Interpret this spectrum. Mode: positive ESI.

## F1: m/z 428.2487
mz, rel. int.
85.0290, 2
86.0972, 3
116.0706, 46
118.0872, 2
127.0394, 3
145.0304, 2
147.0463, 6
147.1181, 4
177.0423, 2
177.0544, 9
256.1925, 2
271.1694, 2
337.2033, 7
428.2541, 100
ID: By mass alone: 127.0394 C6H7O3+, 116.0706 C5H10NO2+, 86.0972 C5H12N+. No formula scored well. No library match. Retention time: 209 s.

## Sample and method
Source: Zea mays
MS platform: Q-Exactive
Study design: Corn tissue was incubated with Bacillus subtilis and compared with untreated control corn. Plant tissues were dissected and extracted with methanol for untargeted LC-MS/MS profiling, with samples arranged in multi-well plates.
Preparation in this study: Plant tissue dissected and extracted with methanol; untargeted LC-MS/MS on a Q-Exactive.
Extract: methanol
Material: corn plant tissue
Treatment: untreated control
Dataset: Corn-Bacillus Interaction V
MassIVE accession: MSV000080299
